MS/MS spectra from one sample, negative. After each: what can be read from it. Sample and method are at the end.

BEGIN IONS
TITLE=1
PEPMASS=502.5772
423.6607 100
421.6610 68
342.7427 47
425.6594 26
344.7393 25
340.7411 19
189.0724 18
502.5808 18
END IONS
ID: Reads as inorganic or metal-containing ion. Observed at 5.3 min.

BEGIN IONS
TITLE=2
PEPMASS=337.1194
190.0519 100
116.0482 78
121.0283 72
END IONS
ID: C19H17N2O4-; most likely C19H18N2O4 as [M-H]-. No structure assigned. Observed at 5.5 min.
Assigned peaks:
190.0519 C10H8NO3-

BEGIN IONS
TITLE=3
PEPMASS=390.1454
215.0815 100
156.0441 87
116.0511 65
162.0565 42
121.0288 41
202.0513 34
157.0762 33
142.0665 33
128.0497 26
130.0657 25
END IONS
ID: No confident formula. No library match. Observed at 5.6 min.

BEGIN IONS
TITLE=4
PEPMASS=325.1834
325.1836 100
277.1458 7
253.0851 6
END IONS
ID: Best ion formula, uncertain: C18H29O3S-. This scan alone may not settle the call. Observed at 7.1 min.

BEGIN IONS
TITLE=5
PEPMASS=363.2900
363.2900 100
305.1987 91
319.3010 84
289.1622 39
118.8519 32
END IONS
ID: Best ion formula, uncertain: C23H39O3-. Observed at 8.4 min.

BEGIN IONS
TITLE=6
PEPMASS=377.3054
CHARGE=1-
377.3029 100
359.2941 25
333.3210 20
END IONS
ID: Best ion formula, uncertain: C22H42NaO3-. Another ion of the same compound would help confirm this. Observed at 8.9 min.
Assigned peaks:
377.3029 C22H42NaO3- (precursor)
359.2941 C22H40NaO2- loss of H2O

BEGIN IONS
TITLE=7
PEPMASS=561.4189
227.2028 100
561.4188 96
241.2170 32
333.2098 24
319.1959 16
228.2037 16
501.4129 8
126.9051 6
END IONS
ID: Best ion formula, uncertain: C31H61O6S-. Observed at 9.8 min.

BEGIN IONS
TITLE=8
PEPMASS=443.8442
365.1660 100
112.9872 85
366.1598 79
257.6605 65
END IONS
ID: Reads as multiply charged ion. Another ion of the same compound would help confirm this. The spectrum may be mixed. Observed at 10.5 min.

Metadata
Sample origin: Asparagopsis taxiformis
Mass spectrometer: Bruker timsTOF
Time: Summer
Material: gametophyte thalli
Sampling year: 2021
This injection: chromatography: Reversed phase; Phenomenex Kinetex C18 (50 x 2.1mm,1.7um); fractiontype: F'; temp: 29
Project: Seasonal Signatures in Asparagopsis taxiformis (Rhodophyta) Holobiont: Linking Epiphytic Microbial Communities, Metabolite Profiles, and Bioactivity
